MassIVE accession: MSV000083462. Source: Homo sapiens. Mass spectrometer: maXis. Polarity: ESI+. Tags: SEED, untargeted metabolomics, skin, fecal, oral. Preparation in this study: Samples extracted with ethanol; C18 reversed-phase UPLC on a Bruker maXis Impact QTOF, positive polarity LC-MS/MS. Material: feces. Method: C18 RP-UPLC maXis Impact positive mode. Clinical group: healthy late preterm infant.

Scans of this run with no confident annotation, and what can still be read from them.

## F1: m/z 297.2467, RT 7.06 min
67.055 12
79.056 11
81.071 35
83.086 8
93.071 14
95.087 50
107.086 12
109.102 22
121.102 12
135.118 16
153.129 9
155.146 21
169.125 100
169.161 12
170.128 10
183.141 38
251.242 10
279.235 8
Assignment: Ion formula probably C18H33O3+. This scan alone may not settle the call.
Peak formulas, by exact mass: 67.055 = C5H7+; 79.056 = C6H7+; 81.071 = C6H9+; 83.086 = C6H11+; 93.071 = C7H9+; 95.087 = C7H11+; 107.086 = C8H11+; 109.102 = C8H13+; 121.102 = C9H13+; 135.118 = C10H15+; 153.129 = C10H17O+; 169.161 = C11H21O+; 279.235 = C18H31O2+ (H2O lost)

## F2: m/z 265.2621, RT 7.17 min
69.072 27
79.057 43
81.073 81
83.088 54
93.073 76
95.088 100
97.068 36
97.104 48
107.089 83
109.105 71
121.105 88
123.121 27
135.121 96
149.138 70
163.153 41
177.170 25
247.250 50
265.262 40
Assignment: Ion formula probably C17H33N2+. Much of the strong signal is not assigned to this ion.

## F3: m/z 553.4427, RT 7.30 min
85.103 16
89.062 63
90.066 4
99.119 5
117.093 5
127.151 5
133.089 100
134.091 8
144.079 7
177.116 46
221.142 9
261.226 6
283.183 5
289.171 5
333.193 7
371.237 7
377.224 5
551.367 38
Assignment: Ion formula probably C28H61N2O8+. Another ion of the same compound would help confirm this.
Peak formulas, by exact mass: 85.103 = C6H13+; 99.119 = C7H15+; 144.079 = C10H10N+; 371.237 = C15H35N2O8+

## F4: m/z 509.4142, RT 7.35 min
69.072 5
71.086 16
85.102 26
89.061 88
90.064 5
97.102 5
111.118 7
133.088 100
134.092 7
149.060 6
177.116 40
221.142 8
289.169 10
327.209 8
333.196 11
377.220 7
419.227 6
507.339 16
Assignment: Ion formula probably C27H57O8+. Much of the strong signal is not assigned to this ion.

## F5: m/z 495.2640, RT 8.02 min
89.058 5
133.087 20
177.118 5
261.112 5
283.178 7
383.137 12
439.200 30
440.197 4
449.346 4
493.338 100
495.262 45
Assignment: Ion formula probably C30H40O4P+. This scan alone may not settle the call.

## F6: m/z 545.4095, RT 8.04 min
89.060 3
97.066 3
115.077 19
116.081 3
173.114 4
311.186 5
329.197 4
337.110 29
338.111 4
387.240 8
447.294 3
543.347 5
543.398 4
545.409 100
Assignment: Ion formula probably C28H58NaO8+. Another ion of the same compound would help confirm this.

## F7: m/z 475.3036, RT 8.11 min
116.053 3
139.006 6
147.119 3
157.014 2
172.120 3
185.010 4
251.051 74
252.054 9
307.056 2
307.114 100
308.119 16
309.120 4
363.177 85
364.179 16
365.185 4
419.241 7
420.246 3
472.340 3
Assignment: Ion formula probably C28H44O4P+. This scan alone may not settle the call. Much of the strong signal is not assigned to this ion.

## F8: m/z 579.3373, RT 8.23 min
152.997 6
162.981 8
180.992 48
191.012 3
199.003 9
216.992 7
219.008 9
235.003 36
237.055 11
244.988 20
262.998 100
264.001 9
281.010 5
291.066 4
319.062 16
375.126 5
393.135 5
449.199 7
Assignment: Ion formula probably C28H52O10P+. This scan alone may not settle the call.

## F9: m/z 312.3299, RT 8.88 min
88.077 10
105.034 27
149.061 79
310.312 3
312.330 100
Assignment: Ion formula probably C20H42NO+. This scan alone may not settle the call.

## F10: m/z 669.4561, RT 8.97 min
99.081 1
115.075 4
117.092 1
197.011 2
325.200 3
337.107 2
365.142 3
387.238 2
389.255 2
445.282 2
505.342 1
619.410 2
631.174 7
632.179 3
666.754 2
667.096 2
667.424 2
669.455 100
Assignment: Ion formula probably C35H67NaO8P+. Another ion of the same compound would help confirm this.

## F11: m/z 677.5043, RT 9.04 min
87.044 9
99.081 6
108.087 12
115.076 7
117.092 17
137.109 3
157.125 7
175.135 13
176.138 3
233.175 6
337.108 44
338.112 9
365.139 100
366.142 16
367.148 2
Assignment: Ion formula probably C37H70N2NaO7+. This scan alone may not settle the call.

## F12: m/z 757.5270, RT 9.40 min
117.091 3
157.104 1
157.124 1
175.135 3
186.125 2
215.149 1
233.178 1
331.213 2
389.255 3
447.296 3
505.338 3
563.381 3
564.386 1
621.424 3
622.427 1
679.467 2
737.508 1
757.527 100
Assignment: Ion formula probably C42H75N2NaO6P+. Another ion of the same compound would help confirm this.
Peak formulas, by exact mass: 117.091 = C6H13O2+; 157.124 = C9H17O2+; 186.125 = C11H17NNa+; 757.527 = C42H75N2NaO6P+ precursor

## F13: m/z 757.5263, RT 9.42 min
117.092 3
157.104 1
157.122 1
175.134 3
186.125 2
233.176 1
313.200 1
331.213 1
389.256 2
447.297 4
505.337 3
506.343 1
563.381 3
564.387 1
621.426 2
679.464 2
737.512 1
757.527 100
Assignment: Ion formula probably C42H75N2NaO6P+. Another ion of the same compound would help confirm this.
Peak formulas, by exact mass: 117.092 = C6H13O2+; 157.122 = C9H17O2+; 186.125 = C11H17NNa+; 757.527 = C42H75N2NaO6P+ precursor

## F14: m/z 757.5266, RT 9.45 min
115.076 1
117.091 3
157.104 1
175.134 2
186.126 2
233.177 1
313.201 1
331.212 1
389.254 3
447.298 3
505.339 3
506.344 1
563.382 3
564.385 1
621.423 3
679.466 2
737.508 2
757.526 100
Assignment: Ion formula probably C42H75N2NaO6P+. Another ion of the same compound would help confirm this.
Peak formulas, by exact mass: 115.076 = C6H11O2+; 117.091 = C6H13O2+; 757.526 = C42H75N2NaO6P+ precursor

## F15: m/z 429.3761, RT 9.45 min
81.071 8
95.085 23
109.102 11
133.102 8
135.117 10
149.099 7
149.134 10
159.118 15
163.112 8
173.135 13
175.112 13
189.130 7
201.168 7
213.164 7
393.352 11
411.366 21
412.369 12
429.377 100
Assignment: Ion formula probably C29H49O2+.
Peak formulas, by exact mass: 81.071 = C6H9+; 95.085 = C7H11+; 109.102 = C8H13+; 133.102 = C10H13+; 135.117 = C10H15+; 149.134 = C11H17+; 159.118 = C12H15+; 163.112 = C11H15O+; 175.112 = C12H15O+; 213.164 = C16H21+; 393.352 = C29H45+ (2 H2O lost); 411.366 = C29H47O+ (H2O lost); 429.377 = C29H49O2+ precursor

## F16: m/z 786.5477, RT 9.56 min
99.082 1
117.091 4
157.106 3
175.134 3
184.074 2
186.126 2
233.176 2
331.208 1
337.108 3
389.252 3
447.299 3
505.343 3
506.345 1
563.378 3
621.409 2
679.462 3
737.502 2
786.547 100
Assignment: Likely the lipid PC O-36:6 (C44H78NO7P, [M+Na]+). Another ion of the same compound would help confirm this.
Peak formulas, by exact mass: 99.082 = C6H11O+; 117.091 = C6H13O2+; 175.134 = C9H19O3+; 233.176 = C12H25O4+; 786.547 = C44H78NNaO7P+ precursor

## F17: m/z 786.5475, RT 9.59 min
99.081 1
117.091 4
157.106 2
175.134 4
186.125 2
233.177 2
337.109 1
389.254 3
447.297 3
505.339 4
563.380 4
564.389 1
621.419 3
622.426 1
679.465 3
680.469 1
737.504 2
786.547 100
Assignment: Ion formula probably C44H78NNaO7P+. Another ion of the same compound would help confirm this.
Peak formulas, by exact mass: 99.081 = C6H11O+; 117.091 = C6H13O2+; 175.134 = C9H19O3+; 186.125 = C11H17NNa+; 447.297 = C25H45NaO3P+; 786.547 = C44H78NNaO7P+ precursor

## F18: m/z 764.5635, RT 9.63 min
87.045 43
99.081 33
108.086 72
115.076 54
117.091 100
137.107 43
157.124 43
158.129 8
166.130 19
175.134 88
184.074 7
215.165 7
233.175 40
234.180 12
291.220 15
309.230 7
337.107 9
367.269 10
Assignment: Tentatively the lipid PC O-36:6 (C44H78NO7P, [M+H]+). This scan alone may not settle the call.
Peak formulas, by exact mass: 87.045 = C4H7O2+; 99.081 = C6H11O+; 115.076 = C6H11O2+; 117.091 = C6H13O2+; 157.124 = C9H17O2+; 175.134 = C9H19O3+; 215.165 = C12H23O3+; 233.175 = C12H25O4+

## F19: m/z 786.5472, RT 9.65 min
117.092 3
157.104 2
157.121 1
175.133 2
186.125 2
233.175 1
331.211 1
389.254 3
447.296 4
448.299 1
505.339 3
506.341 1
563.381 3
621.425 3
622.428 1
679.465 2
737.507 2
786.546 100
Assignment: Ion formula probably C44H78NNaO7P+. Another ion of the same compound would help confirm this.
Peak formulas, by exact mass: 117.092 = C6H13O2+; 157.121 = C9H17O2+; 175.133 = C9H19O3+; 186.125 = C11H17NNa+; 233.175 = C12H25O4+; 786.546 = C44H78NNaO7P+ precursor

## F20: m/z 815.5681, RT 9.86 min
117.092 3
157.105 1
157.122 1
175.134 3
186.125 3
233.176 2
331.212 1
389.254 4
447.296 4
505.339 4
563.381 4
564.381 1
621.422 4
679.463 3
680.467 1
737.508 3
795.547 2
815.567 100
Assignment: Ion formula probably C46H81NaO8P+. Another ion of the same compound would help confirm this.
Peak formulas, by exact mass: 117.092 = C6H13O2+; 157.122 = C9H17O2+; 175.134 = C9H19O3+; 233.176 = C12H25O4+; 737.508 = C40H75NaO8P+ (C6H6 lost)

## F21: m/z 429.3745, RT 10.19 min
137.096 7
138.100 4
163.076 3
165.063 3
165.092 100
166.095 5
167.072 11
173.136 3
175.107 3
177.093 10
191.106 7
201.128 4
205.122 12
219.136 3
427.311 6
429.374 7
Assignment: Ion C29H49O2+, likely [M+H]+ of C29H48O2; structure open.
Peak formulas, by exact mass: 137.096 = C9H13O+; 165.092 = C10H13O2+; 177.093 = C11H13O2+; 191.106 = C12H15O2+; 201.128 = C14H17O+; 205.122 = C13H17O2+; 429.374 = C29H49O2+ precursor
Structure candidates for C29H48O2 [M+H]+, most likely first: Cc1c(C)c2c(c(C)c1O)CCC(C)(C=CCC(C)CCCC(C)CCCC(C)C)O2: 19%; Cc1c(C)c2c(c(C)c1O)CCC(C)(CCCC(C)CCCC(C)CCC1CC1C)O2: 5%; C=C(C)C(CCC(C)CCCC(C)C)CCC1(C)CCc2c(C)c(O)c(C)c(C)c2O1: 4%; CCCCCCCCCCCCCC=CCC1(C)CCc2c(C)c(O)c(C)c(C)c2O1: 3%; other: 69%

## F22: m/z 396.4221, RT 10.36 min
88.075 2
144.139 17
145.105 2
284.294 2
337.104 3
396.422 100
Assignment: Ion C26H54NO+, likely [M+H]+ of C26H53NO; structure open. Likely class: Fatty Acyls.
Peak formulas, by exact mass: 88.075 = C4H10NO+; 144.139 = C8H18NO+; 284.294 = C18H38NO+; 396.422 = C26H54NO+ precursor
Structure candidates for C26H53NO [M+H]+, most likely first: N-octadecyloctanamide, CCCCCCCCCCCCCCCCCCNC(=O)CCCCCCC: 46%; other: 54%

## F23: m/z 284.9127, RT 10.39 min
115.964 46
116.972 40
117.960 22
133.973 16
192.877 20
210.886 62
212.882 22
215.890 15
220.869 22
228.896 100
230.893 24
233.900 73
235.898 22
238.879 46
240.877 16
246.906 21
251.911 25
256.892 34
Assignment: Likely inorganic or metal-containing ion.

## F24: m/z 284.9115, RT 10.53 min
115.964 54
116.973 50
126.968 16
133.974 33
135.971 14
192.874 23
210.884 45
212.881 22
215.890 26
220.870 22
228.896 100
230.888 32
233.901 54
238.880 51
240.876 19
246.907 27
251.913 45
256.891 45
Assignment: Likely inorganic or metal-containing ion.

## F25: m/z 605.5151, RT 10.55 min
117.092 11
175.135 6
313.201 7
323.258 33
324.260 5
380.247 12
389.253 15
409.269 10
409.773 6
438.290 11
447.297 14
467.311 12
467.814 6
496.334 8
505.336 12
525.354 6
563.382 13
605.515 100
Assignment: Composition C36H70NaO5+; not identified further. Another ion of the same compound would help confirm this.
